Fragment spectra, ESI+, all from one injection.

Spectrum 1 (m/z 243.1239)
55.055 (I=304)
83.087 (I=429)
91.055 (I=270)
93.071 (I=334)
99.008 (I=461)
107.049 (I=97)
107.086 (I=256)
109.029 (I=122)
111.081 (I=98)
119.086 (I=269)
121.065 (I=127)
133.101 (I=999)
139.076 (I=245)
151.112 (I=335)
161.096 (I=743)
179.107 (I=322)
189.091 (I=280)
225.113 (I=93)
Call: Tentatively the lipid FA 12:3;O3 (C12H18O5, [M+H]+). (p = 0.54). Retention time: 33.0 min.
Peak assignments: 55.055 C4H7+ (loss of C8H12O5) | 83.087 C6H11+ (loss of C6H8O5) | 91.055 C7H7+ (loss of C5H12O5) | 93.071 C7H9+ (loss of C5H10O5) | 99.008 C4H3O3+ (loss of C8H16O2) | 107.049 C7H7O+ (loss of C5H12O4) | 107.086 C8H11+ (loss of C4H8O5) | 109.029 C6H5O2+ (loss of C6H14O3) | 111.081 C7H11O+ (loss of C5H8O4) | 119.086 C9H11+ (loss of C3H8O5) | 121.065 C8H9O+ (loss of C4H10O4) | 133.101 C10H13+ (loss of C2H6O5) | 139.076 C8H11O2+ (loss of C4H8O3) | 151.112 C10H15O+ (loss of C2H4O4) | 161.096 C11H13O+ (loss of CH6O4) | 179.107 C11H15O2+ (loss of CH2O2 + H2O) | 189.091 C12H13O2+ (loss of 3 H2O) | 225.113 C12H17O4+ (loss of H2O)

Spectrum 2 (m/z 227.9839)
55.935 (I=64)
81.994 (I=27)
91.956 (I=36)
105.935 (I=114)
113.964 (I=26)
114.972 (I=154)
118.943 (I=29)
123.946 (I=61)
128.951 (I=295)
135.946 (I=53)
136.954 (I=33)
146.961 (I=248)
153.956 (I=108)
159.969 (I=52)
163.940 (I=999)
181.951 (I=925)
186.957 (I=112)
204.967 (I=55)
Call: Likely inorganic or metal-containing ion. (p = 0.80). Retention time: 33.1 min.

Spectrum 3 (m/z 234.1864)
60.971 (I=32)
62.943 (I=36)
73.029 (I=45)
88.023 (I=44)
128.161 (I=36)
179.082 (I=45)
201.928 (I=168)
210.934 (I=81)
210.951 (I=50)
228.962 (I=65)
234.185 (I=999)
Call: Ion formula probably C15H24NO+. Retention time: 33.2 min.

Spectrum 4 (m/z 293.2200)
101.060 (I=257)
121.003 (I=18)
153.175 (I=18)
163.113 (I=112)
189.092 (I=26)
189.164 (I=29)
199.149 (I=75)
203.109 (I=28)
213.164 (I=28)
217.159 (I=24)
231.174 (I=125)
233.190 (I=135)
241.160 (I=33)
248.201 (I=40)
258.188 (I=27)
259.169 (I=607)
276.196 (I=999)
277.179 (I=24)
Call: Low-mass fragments fit 101.060 C5H9O2+. Retention time: 33.4 min.

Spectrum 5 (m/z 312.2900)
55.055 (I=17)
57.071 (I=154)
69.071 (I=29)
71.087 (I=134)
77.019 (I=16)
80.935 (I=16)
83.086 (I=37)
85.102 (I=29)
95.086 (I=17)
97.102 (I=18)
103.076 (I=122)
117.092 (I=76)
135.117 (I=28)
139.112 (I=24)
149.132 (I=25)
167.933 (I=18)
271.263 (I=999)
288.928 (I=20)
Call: Ion formula probably C19H38NO2+. Retention time: 33.9 min.

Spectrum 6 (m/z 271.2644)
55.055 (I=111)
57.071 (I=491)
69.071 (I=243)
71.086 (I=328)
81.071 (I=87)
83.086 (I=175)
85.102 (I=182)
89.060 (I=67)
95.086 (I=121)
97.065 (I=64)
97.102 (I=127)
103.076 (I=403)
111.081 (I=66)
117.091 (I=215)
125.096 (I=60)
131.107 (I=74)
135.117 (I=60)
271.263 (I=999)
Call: Low-mass fragments fit 117.091 C6H13O2+, 103.076 C5H11O2+, 97.102 C7H13+, 89.060 C4H9O2+, 85.102 C6H13+, 83.086 C6H11+, 71.086 C5H11+, 69.071 C5H9+. Retention time: 33.9 min.

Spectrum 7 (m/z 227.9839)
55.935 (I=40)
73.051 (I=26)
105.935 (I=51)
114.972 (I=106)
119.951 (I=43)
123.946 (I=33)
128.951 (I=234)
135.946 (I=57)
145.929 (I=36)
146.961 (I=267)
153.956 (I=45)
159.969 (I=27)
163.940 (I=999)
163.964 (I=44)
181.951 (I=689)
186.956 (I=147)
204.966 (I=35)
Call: Likely inorganic or metal-containing ion. (p = 0.80). Retention time: 34.0 min.

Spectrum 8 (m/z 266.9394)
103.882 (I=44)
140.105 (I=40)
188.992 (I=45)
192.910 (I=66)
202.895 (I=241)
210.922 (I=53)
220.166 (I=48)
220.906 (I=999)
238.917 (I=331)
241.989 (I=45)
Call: Likely inorganic or metal-containing ion. (p = 0.80). Retention time: 34.0 min.

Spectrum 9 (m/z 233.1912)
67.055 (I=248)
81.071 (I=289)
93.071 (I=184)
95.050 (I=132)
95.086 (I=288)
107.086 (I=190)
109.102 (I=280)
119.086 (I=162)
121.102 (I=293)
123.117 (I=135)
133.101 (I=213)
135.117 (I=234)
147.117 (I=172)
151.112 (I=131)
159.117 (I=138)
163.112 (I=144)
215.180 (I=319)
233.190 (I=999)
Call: Ion formula C16H25O+; adduct and structure open. (p = 1.00). Retention time: 34.1 min.
Peak assignments: 67.055 C5H7+ (loss of C11H18O) | 81.071 C6H9+ (loss of C10H16O) | 93.071 C7H9+ (loss of C9H16O) | 95.050 C6H7O+ (loss of C10H18) | 95.086 C7H11+ (loss of C9H14O) | 107.086 C8H11+ (loss of C8H14O) | 109.102 C8H13+ (loss of C8H12O) | 119.086 C9H11+ (loss of C7H14O) | 121.102 C9H13+ (loss of C7H12O) | 123.117 C9H15+ (loss of C7H10O) | 133.101 C10H13+ (loss of C6H12O) | 135.117 C10H15+ (loss of C6H10O) | 147.117 C11H15+ (loss of C5H10O) | 151.112 C10H15O+ (loss of C6H10) | 159.117 C12H15+ (loss of C4H10O) | 163.112 C11H15O+ (loss of C5H10) | 233.190 C16H25O+ precursor

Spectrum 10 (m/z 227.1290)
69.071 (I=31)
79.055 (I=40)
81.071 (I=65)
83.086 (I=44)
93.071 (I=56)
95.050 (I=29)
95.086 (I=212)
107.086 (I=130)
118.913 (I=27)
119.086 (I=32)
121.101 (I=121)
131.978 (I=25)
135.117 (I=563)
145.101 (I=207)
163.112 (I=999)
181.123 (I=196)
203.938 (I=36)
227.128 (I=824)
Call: Precursor loses CH2O2 to 181.123, C5H8O4 to 95.086. Low-mass fragments fit 121.101 C9H13+, 107.086 C8H11+, 95.086 C7H11+, 93.071 C7H9+, 81.071 C6H9+. Retention time: 34.1 min.

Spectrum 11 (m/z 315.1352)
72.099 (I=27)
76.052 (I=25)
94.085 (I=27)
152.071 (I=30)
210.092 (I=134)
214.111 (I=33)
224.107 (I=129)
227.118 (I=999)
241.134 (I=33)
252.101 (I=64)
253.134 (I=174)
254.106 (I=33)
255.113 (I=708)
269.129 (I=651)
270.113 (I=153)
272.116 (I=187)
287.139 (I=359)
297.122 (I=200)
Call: Ion formula probably C17H19N2O4+. This scan alone may not settle the call. Retention time: 34.2 min.

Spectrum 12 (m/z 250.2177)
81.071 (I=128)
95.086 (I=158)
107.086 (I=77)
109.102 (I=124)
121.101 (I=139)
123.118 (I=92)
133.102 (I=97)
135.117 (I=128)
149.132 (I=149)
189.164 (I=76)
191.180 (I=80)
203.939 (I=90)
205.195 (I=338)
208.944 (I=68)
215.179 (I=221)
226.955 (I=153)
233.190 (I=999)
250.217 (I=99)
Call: Ion formula C16H28NO+; adduct and structure open. Retention time: 34.4 min.

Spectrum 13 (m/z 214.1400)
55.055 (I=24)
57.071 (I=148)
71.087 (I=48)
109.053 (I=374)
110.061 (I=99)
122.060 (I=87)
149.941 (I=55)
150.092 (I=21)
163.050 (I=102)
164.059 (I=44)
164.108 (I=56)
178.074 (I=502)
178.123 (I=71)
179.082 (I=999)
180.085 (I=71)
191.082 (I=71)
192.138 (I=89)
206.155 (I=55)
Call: Unknown. Retention time: 34.6 min.

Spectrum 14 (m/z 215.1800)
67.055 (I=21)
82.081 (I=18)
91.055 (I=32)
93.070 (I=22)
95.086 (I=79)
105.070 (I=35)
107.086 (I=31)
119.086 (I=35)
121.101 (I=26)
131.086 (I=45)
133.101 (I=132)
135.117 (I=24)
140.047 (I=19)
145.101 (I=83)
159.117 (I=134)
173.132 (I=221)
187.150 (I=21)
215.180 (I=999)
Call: Ion formula C16H23+; adduct and structure open. (p = 1.00). Retention time: 34.7 min.
Peak assignments: 67.055 C5H7+ (loss of C11H16) | 91.055 C7H7+ (loss of C9H16) | 93.070 C7H9+ (loss of C9H14) | 95.086 C7H11+ (loss of C9H12) | 105.070 C8H9+ (loss of C8H14) | 107.086 C8H11+ (loss of C8H12) | 119.086 C9H11+ (loss of C7H12) | 121.101 C9H13+ (loss of C7H10) | 131.086 C10H11+ (loss of C6H12) | 133.101 C10H13+ (loss of C6H10) | 135.117 C10H15+ (loss of C6H8) | 145.101 C11H13+ (loss of C5H10) | 159.117 C12H15+ (loss of C4H8) | 187.150 C14H19+ (loss of C2H4) | 215.180 C16H23+ precursor

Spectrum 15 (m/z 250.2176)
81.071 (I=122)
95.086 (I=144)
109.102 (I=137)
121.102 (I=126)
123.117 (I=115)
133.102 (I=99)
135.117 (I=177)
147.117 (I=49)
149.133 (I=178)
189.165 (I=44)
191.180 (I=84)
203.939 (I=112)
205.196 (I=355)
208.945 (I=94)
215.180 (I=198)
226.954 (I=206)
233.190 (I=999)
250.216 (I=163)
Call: Ion formula C16H28NO+; adduct and structure open. (p = 0.99). Retention time: 34.7 min.
Peak assignments: 81.071 C6H9+ (loss of C10H19NO) | 95.086 C7H11+ (loss of C9H17NO) | 109.102 C8H13+ (loss of C8H15NO) | 121.102 C9H13+ (loss of C7H15NO) | 123.117 C9H15+ (loss of C7H13NO) | 133.102 C10H13+ (loss of C6H15NO) | 135.117 C10H15+ (loss of C6H13NO) | 147.117 C11H15+ (loss of C5H13NO) | 149.133 C11H17+ (loss of C5H11NO) | 189.165 C14H21+ (loss of C2H7NO) | 191.180 C14H23+ (loss of C2H5NO) | 205.196 C15H25+ (loss of CH3NO) | 215.180 C16H23+ (loss of H2O + NH3) | 250.216 C16H28NO+ precursor

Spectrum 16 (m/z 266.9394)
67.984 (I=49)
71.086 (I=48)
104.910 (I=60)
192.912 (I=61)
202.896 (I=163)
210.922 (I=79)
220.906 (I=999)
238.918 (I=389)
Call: Likely inorganic or metal-containing ion. (p = 0.80). Retention time: 34.9 min.

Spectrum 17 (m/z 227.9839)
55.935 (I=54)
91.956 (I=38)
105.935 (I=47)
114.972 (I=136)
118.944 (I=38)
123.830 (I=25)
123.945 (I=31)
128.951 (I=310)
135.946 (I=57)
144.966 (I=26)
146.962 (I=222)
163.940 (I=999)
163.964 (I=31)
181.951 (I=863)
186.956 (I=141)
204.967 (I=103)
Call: Likely inorganic or metal-containing ion. (p = 0.80). Retention time: 34.9 min.

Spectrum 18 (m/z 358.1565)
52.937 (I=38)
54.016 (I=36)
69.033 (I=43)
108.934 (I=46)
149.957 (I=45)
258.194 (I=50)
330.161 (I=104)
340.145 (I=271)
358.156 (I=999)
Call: Ion formula probably C22H20N3O2+. (p = 0.71). Retention time: 35.0 min.
Peak assignments: 330.161 C21H20N3O+ (loss of CO) | 340.145 C22H18N3O+ (loss of H2O) | 358.156 C22H20N3O2+ precursor

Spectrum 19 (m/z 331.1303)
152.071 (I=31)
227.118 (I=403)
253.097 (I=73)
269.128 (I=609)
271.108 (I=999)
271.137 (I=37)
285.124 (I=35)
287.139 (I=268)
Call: Ion C17H19N2O5+, likely [M+H]+ of C17H18N2O5; structure open. Retention time: 35.1 min.

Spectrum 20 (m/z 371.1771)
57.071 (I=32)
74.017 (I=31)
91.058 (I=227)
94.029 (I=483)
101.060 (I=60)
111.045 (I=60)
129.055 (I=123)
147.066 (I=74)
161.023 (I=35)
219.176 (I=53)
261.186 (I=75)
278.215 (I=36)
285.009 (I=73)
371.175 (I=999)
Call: Low-mass fragments fit 111.045 C6H7O2+, 101.060 C5H9O2+, 94.029 C5H4NO+. Retention time: 35.2 min.

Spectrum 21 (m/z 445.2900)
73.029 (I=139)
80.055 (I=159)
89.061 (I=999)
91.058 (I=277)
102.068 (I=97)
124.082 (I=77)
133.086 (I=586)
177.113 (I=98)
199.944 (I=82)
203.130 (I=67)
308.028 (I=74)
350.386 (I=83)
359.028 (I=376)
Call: Low-mass fragments fit 89.061 C4H9O2+, 73.029 C3H5O2+. Often a marker: 89.061 (polyethylene glycol unit); isomers are possible. Retention time: 35.4 min.

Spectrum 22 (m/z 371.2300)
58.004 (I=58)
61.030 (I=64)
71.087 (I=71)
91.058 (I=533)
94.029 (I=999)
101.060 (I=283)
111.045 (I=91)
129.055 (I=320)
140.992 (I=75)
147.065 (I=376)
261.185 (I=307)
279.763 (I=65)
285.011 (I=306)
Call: Ion formula probably C16H35O9+. The call may need more than this one scan. Retention time: 35.5 min.

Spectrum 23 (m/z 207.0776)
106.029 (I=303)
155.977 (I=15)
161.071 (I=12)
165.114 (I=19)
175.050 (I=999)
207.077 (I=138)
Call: Ion formula C10H11N2O3+; adduct and structure open. This scan alone may not settle the call. (p = 0.97). Retention time: 35.7 min.
Peak assignments: 106.029 C6H4NO+ (loss of C4H7NO2) | 175.050 C9H7N2O2+ (loss of CH4O) | 207.077 C10H11N2O3+ precursor

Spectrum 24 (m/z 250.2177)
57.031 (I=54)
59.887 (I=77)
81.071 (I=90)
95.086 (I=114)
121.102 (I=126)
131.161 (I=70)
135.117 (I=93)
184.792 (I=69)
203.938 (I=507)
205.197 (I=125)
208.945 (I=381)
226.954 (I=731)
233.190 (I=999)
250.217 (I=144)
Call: Ion formula probably C16H28NO+. Retention time: 35.9 min.

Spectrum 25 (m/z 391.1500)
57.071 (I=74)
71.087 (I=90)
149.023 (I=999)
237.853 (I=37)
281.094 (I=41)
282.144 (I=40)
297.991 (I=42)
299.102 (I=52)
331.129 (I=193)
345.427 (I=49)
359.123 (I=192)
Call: Precursor loses CH4O to 359.123, C2H4O2 to 331.129. Retention time: 36.3 min.

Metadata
Species: Streptomyces coelicolor
Acquired on: Diones UltiMate 3000
Preparation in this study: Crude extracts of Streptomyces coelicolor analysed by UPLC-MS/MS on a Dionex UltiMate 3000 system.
Project: Streptomyces data August 2019
Tags: Streptomyces
